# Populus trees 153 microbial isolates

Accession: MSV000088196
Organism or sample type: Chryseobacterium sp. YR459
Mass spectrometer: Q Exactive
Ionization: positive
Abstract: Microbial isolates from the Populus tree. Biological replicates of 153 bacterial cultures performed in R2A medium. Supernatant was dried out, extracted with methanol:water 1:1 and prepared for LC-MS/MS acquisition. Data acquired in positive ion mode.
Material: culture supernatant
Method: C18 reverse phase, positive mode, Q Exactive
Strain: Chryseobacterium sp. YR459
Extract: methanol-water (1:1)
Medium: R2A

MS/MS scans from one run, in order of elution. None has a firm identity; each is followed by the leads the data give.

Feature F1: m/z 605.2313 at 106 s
>30% at m/z 182.081 [C9H12NO3+] 199.108 [C9H15N2O3+] 215.103 [C9H15N2O4+] 217.119 [C9H17N2O4+] 309.108 [C14H17N2O6+] 533.189 551.199 [C24H31N4O11+] 569.210 [C24H33N4O12+].
10-30% at m/z 170.081 [C8H12NO3+] 233.114 [C9H17N2O5+] 307.093 [C14H15N2O6+] 319.093 [C15H15N2O6+] 325.104 [C14H17N2O7+] 327.119 [C14H19N2O7+] 335.088 [C15H15N2O7+] 337.104 [C15H17N2O7+] 355.114 [C15H19N2O8+] 418.162 [C22H26O8+•] 435.188 436.170 [C17H28N2O11+•] 453.199 515.178 534.191 552.202 587.220 [C24H35N4O13+].
<10% at m/z 100.076 [C5H10NO+] 373.125 [C15H21N2O9+] 570.214.
Which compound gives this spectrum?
Best ion formula, uncertain: C24H37N4O14+. (p = 0.59)

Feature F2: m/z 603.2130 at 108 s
>30% at m/z 215.103 [C9H15N2O4+] 325.104 [C14H17N2O7+] 335.088 [C15H15N2O7+] 549.183 [C24H29N4O11+].
10-30% at m/z 100.076 [C5H10NO+] 198.076 [C9H12NO4+] 229.155 [C11H21N2O3+] 307.093 [C14H15N2O6+] 317.078 [C15H13N2O6+] 353.098 [C15H17N2O8+] 433.172 451.183 [C20H27N4O8+] 469.193 531.174 [C24H27N4O10+] 567.194 [C24H31N4O12+] 585.203 [C24H33N4O13+].
<10% at m/z 180.066 [C9H10NO3+] 197.092 [C9H13N2O3+] 213.123 [C10H17N2O3+] 216.106 233.113 [C9H17N2O5+] 352.114 [C15H18N3O7+] 406.161 [C19H24N3O7+] 418.161 [C20H24N3O7+] 436.172 [C20H26N3O8+] 487.204 513.160 550.186.
Best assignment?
Best ion formula, uncertain: C24H35N4O14+. (p = 0.61)

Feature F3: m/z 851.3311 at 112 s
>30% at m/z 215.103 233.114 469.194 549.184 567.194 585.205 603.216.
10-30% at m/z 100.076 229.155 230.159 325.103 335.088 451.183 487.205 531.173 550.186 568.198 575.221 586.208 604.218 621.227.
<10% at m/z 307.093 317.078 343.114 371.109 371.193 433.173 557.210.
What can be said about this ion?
Low-mass fragments fit 100.076 C5H10NO+.

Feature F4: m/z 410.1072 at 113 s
>30% at m/z 290.065 410.108 [C17H17N5NaO6+ (precursor)].
<10% at m/z 110.072 120.081 130.050 136.076 143.032 156.077 166.087 182.081 195.150 201.123 223.145 229.119 235.108 [C12H15N2O3+] 247.129 251.103 276.050 291.068 297.109 299.069 304.166 327.064 328.068 367.198 392.098 393.226.
Which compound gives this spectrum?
Likely formula C17H17N5O6 ([M+Na]+, ion C17H17N5NaO6+). Class: Pteridines and derivatives. (p = 0.90).
Structure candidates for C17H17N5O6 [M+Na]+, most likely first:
  Cc1cc2nc3c(=O)[nH]c(=O)nc-3n(CC(O)C(O)C(O)CO)c2cc1C#N 10%
  not listed 90%

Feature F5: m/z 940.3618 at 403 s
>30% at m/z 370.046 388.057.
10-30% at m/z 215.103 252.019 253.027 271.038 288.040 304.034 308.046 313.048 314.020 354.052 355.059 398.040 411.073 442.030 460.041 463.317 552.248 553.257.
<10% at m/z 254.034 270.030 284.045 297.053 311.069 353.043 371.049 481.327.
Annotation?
Unknown.

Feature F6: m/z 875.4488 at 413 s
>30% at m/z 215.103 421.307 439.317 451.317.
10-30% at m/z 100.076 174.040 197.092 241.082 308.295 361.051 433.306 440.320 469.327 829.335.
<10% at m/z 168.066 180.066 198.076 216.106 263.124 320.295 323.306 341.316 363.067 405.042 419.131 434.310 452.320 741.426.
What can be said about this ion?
Low-mass fragments fit 168.066 C8H10NO3+, 100.076 C5H10NO+.

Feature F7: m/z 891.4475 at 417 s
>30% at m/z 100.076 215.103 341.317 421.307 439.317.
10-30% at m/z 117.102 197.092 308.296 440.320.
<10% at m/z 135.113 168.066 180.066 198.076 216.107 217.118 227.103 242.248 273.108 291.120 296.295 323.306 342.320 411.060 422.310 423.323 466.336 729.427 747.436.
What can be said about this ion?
Low-mass fragments fit 168.066 C8H10NO3+, 135.113 C5H15N2O2+, 117.102 C5H13N2O+, 100.076 C5H10NO+.

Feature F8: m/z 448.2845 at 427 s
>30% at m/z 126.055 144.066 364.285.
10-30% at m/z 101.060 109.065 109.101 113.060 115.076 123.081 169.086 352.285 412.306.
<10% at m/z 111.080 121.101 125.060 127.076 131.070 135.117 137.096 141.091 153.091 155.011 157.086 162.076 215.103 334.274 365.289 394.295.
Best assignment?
Low-mass fragments fit 157.086 C8H13O3+, 144.066 C6H10NO3+, 141.091 C8H13O2+, 137.096 C9H13O+, 131.070 C6H11O3+, 126.055 C6H8NO2+, 125.060 C7H9O2+, 123.081 C8H11O+, 121.101 C9H13+, 115.076 C6H11O2+, 113.060 C6H9O2+, 111.080 C7H11O+, 109.101 C8H13+, 109.065 C7H9O+, 101.060 C5H9O2+.

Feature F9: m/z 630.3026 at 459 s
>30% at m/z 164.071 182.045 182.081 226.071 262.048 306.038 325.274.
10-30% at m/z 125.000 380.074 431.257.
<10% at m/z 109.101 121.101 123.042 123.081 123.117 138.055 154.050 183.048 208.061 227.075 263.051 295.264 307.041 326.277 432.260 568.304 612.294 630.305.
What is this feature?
Ranked ion formulas (unconfirmed): C30H49NO11P+, score 0.60; C32H44N3O10+, score 0.36. If C30H49NO11P+: fragment formulas: 612.294 C30H47NO10P+, 568.304 C29H47NO8P+, 431.257 C22H40O6P+, 380.074 C13H19NO10P+, 325.274 C20H37O3+, 306.038 C10H13NO8P+, 262.048 C9H13NO6P+, 226.071 C10H12NO5+, 208.061 C10H10NO4+, 182.081 C9H12NO3+, 182.045 C8H8NO4+, 164.071 C9H10NO2+, 154.050 C7H8NO3+, 138.055 C7H8NO2+, 125.000 C2H6O4P+, 123.081 C8H11O+, 121.101 C9H13+, 109.101 C8H13+.
